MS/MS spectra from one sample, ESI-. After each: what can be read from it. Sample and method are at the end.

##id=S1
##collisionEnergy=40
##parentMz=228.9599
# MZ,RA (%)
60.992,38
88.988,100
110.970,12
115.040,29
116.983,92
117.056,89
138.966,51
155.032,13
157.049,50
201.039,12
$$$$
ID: Reads as inorganic or metal-containing ion. This scan alone may not settle the call. Estimated probability 0.78. It comes off at 6.0 min.

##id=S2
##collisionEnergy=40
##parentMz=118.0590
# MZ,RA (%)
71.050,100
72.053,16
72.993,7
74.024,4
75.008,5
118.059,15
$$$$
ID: Composition C5H9O3-; not identified further. The selected precursor is its M+1 isotope peak. Estimated probability 0.98. It comes off at 6.0 min.

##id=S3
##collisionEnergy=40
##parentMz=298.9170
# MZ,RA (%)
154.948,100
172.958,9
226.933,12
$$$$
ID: Reads as inorganic or metal-containing ion. Estimated probability 0.80. It comes off at 6.0 min.

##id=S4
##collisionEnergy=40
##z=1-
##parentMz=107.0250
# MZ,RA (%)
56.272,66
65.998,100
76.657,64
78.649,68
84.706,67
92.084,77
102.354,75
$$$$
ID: Composition C5H3N2O-; not identified further. This scan alone may not settle the call. Some main peaks are unassigned, so the spectrum may be mixed. It comes off at 6.0 min.

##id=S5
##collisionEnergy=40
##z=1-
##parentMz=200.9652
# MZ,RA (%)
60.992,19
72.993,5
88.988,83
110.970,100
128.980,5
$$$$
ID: Reads as inorganic or metal-containing ion. Estimated probability 0.80. It comes off at 6.0 min.

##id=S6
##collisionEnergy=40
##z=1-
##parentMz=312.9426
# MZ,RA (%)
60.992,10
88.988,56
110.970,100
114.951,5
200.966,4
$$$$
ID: Reads as inorganic or metal-containing ion. Estimated probability 0.80. It comes off at 6.0 min.

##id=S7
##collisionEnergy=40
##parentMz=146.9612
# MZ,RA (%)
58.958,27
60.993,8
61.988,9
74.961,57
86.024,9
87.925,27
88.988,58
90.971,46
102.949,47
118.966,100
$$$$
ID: Reads as inorganic or metal-containing ion. Estimated probability 0.80. The spectrum may be mixed. It comes off at 6.1 min.

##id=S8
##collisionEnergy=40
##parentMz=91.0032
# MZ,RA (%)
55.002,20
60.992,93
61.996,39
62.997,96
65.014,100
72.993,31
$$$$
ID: Mass differences fit H2O to 72.993, CH2O to 60.992. Formula: undetermined. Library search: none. It comes off at 6.1 min.

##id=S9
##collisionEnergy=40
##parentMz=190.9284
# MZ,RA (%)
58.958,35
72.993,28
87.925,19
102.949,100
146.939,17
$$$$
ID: Reads as inorganic or metal-containing ion. Estimated probability 0.80. It comes off at 6.1 min.

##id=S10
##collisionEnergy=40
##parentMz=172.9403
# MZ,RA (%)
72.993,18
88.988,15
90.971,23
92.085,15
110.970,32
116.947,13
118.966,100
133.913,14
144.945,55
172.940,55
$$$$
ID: Reads as inorganic or metal-containing ion. Estimated probability 0.80. It comes off at 6.1 min.

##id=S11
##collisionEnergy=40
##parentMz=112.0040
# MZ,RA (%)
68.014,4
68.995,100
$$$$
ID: Ion C4H2NO3-, likely [M-H]- of C4H3NO3; structure open. Some main peaks are unassigned, so the spectrum may be mixed. It comes off at 6.1 min.

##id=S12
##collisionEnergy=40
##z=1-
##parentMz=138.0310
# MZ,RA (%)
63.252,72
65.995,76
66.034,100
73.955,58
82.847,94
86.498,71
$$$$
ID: Composition C5H4N3O2-; not identified further. This scan alone may not settle the call. Some main peaks are unassigned, so the spectrum may be mixed. It comes off at 6.1 min.

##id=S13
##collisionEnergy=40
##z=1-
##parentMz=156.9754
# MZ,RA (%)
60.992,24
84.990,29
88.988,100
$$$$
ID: Likely magnesium adduct ion: MgC5H2O3Na-. Estimated probability 0.51. It comes off at 6.2 min.

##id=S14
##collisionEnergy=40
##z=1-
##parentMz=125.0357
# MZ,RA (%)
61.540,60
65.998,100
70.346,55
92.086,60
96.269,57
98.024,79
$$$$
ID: Ion C5H5N2O2-, likely [M-H]- of C5H6N2O2; structure open. Some main peaks are unassigned, so the spectrum may be mixed. It comes off at 6.2 min.

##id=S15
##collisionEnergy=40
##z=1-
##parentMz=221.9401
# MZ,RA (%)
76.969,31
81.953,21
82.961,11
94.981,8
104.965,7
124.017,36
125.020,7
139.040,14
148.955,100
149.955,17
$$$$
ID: Reads as inorganic or metal-containing ion. Estimated probability 0.80. It comes off at 6.2 min.

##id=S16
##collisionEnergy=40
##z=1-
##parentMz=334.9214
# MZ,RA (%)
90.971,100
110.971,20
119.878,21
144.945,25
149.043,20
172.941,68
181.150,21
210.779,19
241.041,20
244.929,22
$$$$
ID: Reads as inorganic or metal-containing ion. Estimated probability 0.80. It comes off at 6.2 min.

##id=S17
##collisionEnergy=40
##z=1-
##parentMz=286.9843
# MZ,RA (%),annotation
79.957,63,
80.965,56,HO3S-
123.009,10,
124.017,83,C6H4O3-•
139.040,68,C7H7O3- loss of CHNaO5S
218.997,100,C7H7O6S- loss of CHNaO2
$$$$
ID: Ion C8H8NaO8S-, likely [M-H+HCOONa]- of C7H8O6S; structure open. This ion alone may not settle the call. Estimated probability 0.87. It comes off at 6.2 min.

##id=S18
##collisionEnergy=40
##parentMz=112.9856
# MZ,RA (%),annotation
68.995,100,CF3- loss of CO2
$$$$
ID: Likely Trifluoroacetic acid, O=C(O)C(F)(F)F (C2HF3O2, [M-H]-). Class: Carboxylic acids and derivatives. Estimated probability 0.81. It comes off at 6.3 min.
Candidates for C2HF3O2 [M-H]-, with the chance of each: Trifluoroacetic acid, O=C(O)C(F)(F)F 0.81; none of these 0.19

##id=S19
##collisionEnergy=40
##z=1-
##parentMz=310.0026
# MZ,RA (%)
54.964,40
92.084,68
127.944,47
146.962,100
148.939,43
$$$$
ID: Reads as inorganic or metal-containing ion. Estimated probability 0.65. It comes off at 6.3 min.

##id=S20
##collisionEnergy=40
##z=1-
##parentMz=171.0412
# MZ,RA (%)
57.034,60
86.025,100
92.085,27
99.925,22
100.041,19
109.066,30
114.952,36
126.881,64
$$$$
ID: Tentative composition C6H7N2O4-. This ion alone may not settle the call. It comes off at 6.3 min.

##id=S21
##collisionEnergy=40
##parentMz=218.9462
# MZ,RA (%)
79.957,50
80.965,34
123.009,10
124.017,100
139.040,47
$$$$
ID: Reads as inorganic or metal-containing ion. This scan alone may not settle the call. Estimated probability 0.78. The spectrum may be mixed. It comes off at 6.3 min.

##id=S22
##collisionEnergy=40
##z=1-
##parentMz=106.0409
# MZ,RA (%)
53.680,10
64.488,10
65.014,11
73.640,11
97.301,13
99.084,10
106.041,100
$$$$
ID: Ion C5H4N3-, likely [M-H]- of C5H5N3; structure open. It comes off at 6.4 min.

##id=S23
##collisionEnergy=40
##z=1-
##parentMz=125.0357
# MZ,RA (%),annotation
65.998,71,C3NO- loss of C2H5NO
80.993,47,
92.084,100,
98.024,85,C4H4NO2- loss of HCN
$$$$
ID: Tentative composition C5H5N2O2-. Estimated probability 0.71. It comes off at 6.4 min.

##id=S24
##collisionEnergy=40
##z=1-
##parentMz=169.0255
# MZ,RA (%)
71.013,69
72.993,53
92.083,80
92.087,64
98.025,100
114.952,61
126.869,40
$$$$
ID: Tentative composition C6H5N2O4-. Some main peaks are unassigned, so the spectrum may be mixed. It comes off at 6.4 min.

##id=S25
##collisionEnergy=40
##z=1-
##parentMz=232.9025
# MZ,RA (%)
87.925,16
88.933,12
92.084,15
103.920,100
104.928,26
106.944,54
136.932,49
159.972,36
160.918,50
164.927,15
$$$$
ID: Reads as inorganic or metal-containing ion. Estimated probability 0.80. It comes off at 6.4 min.

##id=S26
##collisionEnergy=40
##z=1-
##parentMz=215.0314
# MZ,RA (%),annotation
72.993,23,C2HO3- loss of C5H6N2O3
74.637,13,
88.988,100,C2HO4- loss of C5H6N2O2
164.650,15,
205.239,15,
$$$$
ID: Tentative composition C7H7N2O6-. This ion alone may not settle the call. Estimated probability 0.68. It comes off at 6.4 min.

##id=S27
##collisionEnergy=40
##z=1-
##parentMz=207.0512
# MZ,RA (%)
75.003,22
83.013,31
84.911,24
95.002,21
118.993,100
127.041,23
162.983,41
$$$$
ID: Composition C7H11O7-; not identified further. This scan alone may not settle the call. Some main peaks are unassigned, so the spectrum may be mixed. The spectrum may be mixed. It comes off at 6.4 min.

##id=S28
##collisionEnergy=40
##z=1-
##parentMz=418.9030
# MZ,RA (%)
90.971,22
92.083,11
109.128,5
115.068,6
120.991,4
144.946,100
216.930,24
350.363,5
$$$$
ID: Reads as inorganic or metal-containing ion. Estimated probability 0.80. It comes off at 6.4 min.

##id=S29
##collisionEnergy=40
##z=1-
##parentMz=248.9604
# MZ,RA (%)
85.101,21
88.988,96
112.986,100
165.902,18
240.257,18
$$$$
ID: Reads as inorganic or metal-containing ion. Estimated probability 0.65. It comes off at 6.4 min.

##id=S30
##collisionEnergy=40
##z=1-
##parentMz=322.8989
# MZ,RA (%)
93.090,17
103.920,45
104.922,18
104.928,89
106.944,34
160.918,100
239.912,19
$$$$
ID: Reads as inorganic or metal-containing ion. Estimated probability 0.80. It comes off at 6.5 min.

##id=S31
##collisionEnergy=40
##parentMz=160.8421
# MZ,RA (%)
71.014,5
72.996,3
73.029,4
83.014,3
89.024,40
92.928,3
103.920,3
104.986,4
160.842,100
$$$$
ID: Formula: undetermined. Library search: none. It comes off at 6.5 min.

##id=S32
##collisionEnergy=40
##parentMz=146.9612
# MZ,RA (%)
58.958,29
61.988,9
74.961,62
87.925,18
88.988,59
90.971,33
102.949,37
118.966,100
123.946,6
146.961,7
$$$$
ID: Reads as inorganic or metal-containing ion. Estimated probability 0.80. The spectrum may be mixed. It comes off at 6.5 min.

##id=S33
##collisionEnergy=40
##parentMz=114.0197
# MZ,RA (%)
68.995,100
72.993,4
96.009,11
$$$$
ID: Ion C4H4NO3-, likely [M-H]- of C4H5NO3; structure open. Some main peaks are unassigned, so the spectrum may be mixed. It comes off at 6.5 min.

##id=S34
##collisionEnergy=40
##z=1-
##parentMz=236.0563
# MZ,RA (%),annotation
72.993,37,C2HO3- loss of C9H9NO2
92.084,52,
102.014,22,
119.050,51,C8H7O- loss of C3H3NO4
131.050,100,C9H7O- loss of C2H3NO4
175.040,26,C10H7O3- loss of CH3NO2
219.031,38,
$$$$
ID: Tentative composition C11H10NO5-. Estimated probability 0.84. It comes off at 6.5 min.

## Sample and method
Sample origin: Canis lupus familiaris
MS platform: Thermo Q Exactive Orbitrap
This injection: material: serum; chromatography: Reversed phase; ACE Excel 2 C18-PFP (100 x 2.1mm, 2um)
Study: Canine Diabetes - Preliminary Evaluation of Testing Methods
